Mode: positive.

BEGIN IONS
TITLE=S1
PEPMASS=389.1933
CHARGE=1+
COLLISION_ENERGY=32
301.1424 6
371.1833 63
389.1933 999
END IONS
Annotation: Ion C20H30NaO6+, likely [M+Na]+ of C20H30O6; structure open. Estimated probability 0.85. RT 10.0 min.
Assigned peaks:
389.1933 = precursor
371.1833 = C20H28NaO5+

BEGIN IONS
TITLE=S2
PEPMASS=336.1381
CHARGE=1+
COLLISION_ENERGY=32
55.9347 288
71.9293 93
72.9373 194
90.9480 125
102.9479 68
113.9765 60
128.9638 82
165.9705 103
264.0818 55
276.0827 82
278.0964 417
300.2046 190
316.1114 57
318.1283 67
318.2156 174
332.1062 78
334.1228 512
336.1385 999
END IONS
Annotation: Reads as iron adduct ion (FeC17H28O3+). Estimated probability 0.90. RT 10.0 min.

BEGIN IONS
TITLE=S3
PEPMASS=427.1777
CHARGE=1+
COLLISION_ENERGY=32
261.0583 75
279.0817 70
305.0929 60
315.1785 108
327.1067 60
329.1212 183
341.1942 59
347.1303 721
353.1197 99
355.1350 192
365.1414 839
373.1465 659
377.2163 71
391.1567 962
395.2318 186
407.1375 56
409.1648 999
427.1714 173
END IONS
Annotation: Mass differences fit 2 H2O to 391.1567, 3 H2O to 373.1465. RT 10.0 min.

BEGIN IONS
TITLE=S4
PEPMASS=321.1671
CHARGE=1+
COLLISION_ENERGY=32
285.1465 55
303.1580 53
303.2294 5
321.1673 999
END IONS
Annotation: Tentative composition C16H26NaO5+. Estimated probability 0.70. RT 10.1 min.

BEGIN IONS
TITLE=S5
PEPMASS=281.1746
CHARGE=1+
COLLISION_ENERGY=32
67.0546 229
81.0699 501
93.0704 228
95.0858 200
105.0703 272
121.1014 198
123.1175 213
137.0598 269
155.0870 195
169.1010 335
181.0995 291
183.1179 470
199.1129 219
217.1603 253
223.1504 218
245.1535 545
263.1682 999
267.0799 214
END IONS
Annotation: Ion formula C16H25O4+; adduct and structure open. Estimated probability 0.96. RT 10.1 min.
Assigned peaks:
245.1535 = C16H21O2+
183.1179 = C14H15+
169.1010 = C13H13+
137.0598 = C8H9O2+
123.1175 = C9H15+
121.1014 = C9H13+
105.0703 = C8H9+
95.0858 = C7H11+
93.0704 = C7H9+
81.0699 = C6H9+
67.0546 = C5H7+

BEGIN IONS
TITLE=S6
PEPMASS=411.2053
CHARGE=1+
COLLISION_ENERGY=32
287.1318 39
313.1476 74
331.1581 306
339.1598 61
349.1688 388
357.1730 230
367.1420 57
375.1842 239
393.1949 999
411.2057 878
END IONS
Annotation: Mass differences fit H2O to 393.1949, 2 H2O to 375.1842, 3 H2O to 357.1730. RT 10.0 min.

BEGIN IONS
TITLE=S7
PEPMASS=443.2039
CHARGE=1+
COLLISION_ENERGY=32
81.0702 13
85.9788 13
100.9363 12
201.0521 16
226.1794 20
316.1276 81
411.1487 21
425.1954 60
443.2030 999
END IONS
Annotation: Tentative composition C23H32NaO7+. RT 10.1 min.

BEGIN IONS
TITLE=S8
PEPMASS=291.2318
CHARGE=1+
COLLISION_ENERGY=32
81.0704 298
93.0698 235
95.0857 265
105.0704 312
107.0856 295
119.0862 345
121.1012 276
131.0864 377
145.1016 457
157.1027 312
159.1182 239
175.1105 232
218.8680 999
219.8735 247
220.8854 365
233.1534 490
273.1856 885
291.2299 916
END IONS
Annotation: Small ions: 145.1016 C11H13+, 121.1012 C9H13+, 107.0856 C8H11+, 105.0704 C8H9+, 95.0857 C7H11+, 93.0698 C7H9+, 81.0704 C6H9+. RT 10.0 min.

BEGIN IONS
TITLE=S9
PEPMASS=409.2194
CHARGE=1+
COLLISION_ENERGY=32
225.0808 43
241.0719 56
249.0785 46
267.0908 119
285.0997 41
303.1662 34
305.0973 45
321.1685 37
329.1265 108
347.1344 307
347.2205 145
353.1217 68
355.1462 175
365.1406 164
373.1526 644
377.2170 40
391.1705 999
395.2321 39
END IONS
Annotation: Tentative composition C20H34NaO7+. This ion alone may not settle the call. The spectrum may be mixed. RT 10.0 min.

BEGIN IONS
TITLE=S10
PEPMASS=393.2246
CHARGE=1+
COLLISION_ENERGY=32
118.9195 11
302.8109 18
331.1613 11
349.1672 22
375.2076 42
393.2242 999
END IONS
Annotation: Tentative composition C20H34NaO6+. RT 10.0 min.

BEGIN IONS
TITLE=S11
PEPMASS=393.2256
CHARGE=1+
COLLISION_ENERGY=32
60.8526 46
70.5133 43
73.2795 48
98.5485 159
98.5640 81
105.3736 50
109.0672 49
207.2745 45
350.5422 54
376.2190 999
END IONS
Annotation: Ion formula C20H34NaO6+; adduct and structure open. This scan alone may not settle the call. RT 10.1 min.

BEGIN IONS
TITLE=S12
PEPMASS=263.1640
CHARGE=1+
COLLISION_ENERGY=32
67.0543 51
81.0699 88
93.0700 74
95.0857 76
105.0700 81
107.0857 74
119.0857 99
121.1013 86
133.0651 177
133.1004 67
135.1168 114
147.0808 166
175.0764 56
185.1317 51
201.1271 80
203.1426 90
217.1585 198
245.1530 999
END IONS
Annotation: Ion formula C16H23O3+; adduct and structure open. This scan alone may not settle the call. Estimated probability 0.98. RT 10.1 min.
Assigned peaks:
245.1530 = C16H21O2+
217.1585 = C15H21O+
203.1426 = C14H19O+
201.1271 = C14H17O+
185.1317 = C14H17+
175.0764 = C11H11O2+
147.0808 = C10H11O+
135.1168 = C10H15+
133.1004 = C10H13+
133.0651 = C9H9O+
121.1013 = C9H13+
119.0857 = C9H11+
107.0857 = C8H11+
105.0700 = C8H9+
95.0857 = C7H11+
93.0700 = C7H9+
81.0699 = C6H9+
67.0543 = C5H7+

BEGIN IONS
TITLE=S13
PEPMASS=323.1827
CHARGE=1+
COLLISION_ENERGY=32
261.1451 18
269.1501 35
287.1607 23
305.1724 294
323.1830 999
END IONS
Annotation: Tentative composition C16H28NaO5+. Estimated probability 0.66. RT 10.1 min.
Ranked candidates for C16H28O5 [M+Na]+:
Tetranor-PGF1alpha, CCCCCC(O)C=CC1C(O)CC(O)C1CCC(=O)O 0.38
none of these 0.62
Assigned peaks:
323.1830 = precursor
305.1724 = C16H26NaO4+

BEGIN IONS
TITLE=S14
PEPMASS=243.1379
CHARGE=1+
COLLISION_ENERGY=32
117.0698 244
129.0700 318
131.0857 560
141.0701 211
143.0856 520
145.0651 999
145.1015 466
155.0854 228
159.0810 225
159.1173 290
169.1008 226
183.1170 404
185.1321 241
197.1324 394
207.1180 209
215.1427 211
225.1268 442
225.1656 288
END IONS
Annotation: Mass differences fit H2O to 225.1268, CO to 215.1427, CH2O2 to 197.1324, C2H4O2 to 183.1170. Small ions: 169.1008 C13H13+, 159.1173 C12H15+, 155.0854 C12H11+, 145.1015 C11H13+, 143.0856 C11H11+, 141.0701 C11H9+, 131.0857 C10H11+, 129.0700 C10H9+, 117.0698 C9H9+. RT 10.0 min.

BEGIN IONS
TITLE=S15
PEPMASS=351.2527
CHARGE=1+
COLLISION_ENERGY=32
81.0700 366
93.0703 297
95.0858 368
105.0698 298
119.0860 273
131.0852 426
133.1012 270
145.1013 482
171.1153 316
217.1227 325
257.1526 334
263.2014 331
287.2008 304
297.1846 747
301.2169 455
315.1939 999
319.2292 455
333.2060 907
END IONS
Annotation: Tentative composition C21H35O4+. Estimated probability 0.77. The spectrum may be mixed. RT 10.0 min.
Assigned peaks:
301.2169 = C20H29O2+
287.2008 = C19H27O2+
263.2014 = C17H27O2+
145.1013 = C11H13+
133.1012 = C10H13+
131.0852 = C10H11+
119.0860 = C9H11+
105.0698 = C8H9+
95.0858 = C7H11+
93.0703 = C7H9+
81.0700 = C6H9+

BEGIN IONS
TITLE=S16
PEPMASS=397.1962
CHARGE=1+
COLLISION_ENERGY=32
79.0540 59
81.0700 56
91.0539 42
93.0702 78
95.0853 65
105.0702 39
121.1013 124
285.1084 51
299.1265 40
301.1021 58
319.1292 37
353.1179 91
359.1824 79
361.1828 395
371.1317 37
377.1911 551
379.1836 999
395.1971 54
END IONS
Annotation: Mass differences fit HF to 377.1911. Small ions: 121.1013 C9H13+, 95.0853 C7H11+, 93.0702 C7H9+, 81.0700 C6H9+, 79.0540 C6H7+. RT 10.0 min.

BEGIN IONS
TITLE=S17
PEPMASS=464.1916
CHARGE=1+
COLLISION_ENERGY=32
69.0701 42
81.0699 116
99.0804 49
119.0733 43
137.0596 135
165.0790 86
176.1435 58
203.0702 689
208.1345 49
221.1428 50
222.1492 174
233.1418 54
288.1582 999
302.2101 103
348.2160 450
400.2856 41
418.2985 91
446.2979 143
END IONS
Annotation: Ion C23H30NO9+, likely [M+H]+ of C23H29NO9; structure open. Estimated probability 0.82. The spectrum may be mixed. RT 10.1 min.
Ranked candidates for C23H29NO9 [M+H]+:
COc1cc(C=CC=CC(=O)N2CCCCC2)ccc1OC1OC(C(=O)O)C(O)C(O)C1O (in silico) 0.16
none of these 0.84
Assigned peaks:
348.2160 = C20H30NO4+
222.1492 = C13H20NO2+
203.0702 = C12H11O3+
176.1435 = C12H18N+
137.0596 = C8H9O2+
99.0804 = C6H11O+
81.0699 = C6H9+
69.0701 = C5H9+

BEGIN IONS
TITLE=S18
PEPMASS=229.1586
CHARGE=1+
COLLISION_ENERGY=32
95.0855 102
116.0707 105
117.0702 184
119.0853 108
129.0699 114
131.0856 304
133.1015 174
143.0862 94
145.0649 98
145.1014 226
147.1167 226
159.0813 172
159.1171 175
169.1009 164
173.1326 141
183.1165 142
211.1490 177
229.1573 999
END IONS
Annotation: Mass differences fit H2O to 211.1490, C2H6O to 183.1165. Small ions: 173.1326 C13H17+, 169.1009 C13H13+, 159.1171 C12H15+, 147.1167 C11H15+, 145.1014 C11H13+, 143.0862 C11H11+, 133.1015 C10H13+, 131.0856 C10H11+, 129.0699 C10H9+, 119.0853 C9H11+, 117.0702 C9H9+, 95.0855 C7H11+. The spectrum may be mixed. RT 10.0 min.

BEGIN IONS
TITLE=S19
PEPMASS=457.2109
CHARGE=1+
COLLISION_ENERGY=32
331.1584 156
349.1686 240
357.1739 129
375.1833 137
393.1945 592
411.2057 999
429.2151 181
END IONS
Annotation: Candidate ion formulas, none certain: C20H33N4O6S+ 0.25; C19H37O10S+ 0.10. Mass differences fit CH2O2 to 411.2057, CH2O2 + H2O to 393.1945. RT 10.0 min.

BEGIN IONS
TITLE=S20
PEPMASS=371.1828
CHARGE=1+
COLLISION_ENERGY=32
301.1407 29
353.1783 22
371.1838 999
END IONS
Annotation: Tentative composition C20H28NaO5+. Estimated probability 0.55. RT 10.0 min.
Assigned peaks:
371.1838 = precursor
301.1407 = C16H22NaO4+

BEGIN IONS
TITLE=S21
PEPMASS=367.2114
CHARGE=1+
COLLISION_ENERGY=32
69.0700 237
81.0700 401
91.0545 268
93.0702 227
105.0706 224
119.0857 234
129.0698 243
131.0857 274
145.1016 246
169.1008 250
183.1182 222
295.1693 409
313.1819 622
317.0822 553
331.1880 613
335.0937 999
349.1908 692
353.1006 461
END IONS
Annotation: Small ions: 145.1016 C11H13+, 131.0857 C10H11+, 129.0698 C10H9+, 119.0857 C9H11+, 93.0702 C7H9+, 91.0545 C7H7+, 81.0700 C6H9+, 69.0700 C5H9+. RT 10.1 min.

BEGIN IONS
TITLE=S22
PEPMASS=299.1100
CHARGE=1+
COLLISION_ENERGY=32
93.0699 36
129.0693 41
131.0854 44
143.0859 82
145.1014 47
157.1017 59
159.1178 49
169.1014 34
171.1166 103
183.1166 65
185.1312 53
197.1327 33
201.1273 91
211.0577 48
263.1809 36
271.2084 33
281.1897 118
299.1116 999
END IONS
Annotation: Tentative composition C12H20NaO7+. The spectrum may be mixed. RT 10.0 min.

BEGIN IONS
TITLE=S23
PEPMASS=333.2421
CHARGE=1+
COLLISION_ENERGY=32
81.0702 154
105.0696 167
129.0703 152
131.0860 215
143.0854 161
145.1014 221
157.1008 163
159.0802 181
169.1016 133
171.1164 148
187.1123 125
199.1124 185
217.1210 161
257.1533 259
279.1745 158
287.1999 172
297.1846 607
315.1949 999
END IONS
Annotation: Tentative composition C21H33O3+. Estimated probability 0.63. The spectrum may be mixed. RT 10.0 min.
Assigned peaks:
287.1999 = C19H27O2+
187.1123 = C13H15O+
171.1164 = C13H15+
169.1016 = C13H13+
159.0802 = C11H11O+
157.1008 = C12H13+
145.1014 = C11H13+
143.0854 = C11H11+
131.0860 = C10H11+
129.0703 = C10H9+
105.0696 = C8H9+
81.0702 = C6H9+

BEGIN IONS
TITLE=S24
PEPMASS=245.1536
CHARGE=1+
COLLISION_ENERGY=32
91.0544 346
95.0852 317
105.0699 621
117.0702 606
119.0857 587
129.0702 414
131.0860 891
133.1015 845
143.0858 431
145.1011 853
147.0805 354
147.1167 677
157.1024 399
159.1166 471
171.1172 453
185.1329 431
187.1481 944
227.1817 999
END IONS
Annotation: Ion formula C16H21O2+; adduct and structure open. Estimated probability 1.00. The spectrum may be mixed. RT 10.0 min.
Assigned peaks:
187.1481 = C14H19+
185.1329 = C14H17+
171.1172 = C13H15+
159.1166 = C12H15+
147.1167 = C11H15+
147.0805 = C10H11O+
145.1011 = C11H13+
143.0858 = C11H11+
133.1015 = C10H13+
131.0860 = C10H11+
129.0702 = C10H9+
119.0857 = C9H11+
117.0702 = C9H9+
105.0699 = C8H9+
95.0852 = C7H11+
91.0544 = C7H7+

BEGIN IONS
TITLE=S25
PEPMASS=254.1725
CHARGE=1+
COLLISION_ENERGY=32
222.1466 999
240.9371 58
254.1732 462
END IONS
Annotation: Tentative composition C12H25NNaO3+. This scan alone may not settle the call. Estimated probability 0.82. RT 10.0 min.
Assigned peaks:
254.1732 = precursor
222.1466 = C11H21NNaO2+

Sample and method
Sample origin: Homo sapiens
Instrument: Thermo Q Exactive HF-X Orbitrap
Preparation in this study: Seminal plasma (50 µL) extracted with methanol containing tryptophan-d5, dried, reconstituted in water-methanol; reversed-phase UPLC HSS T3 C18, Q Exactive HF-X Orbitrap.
Sample metadata: birth outcome: Not-live birth; material: seminal plasma; clinical group: normal semen quality; seminal quality: NSQ
Dataset: Sperm Environmental Epigenetics and Development Study (SEEDS)
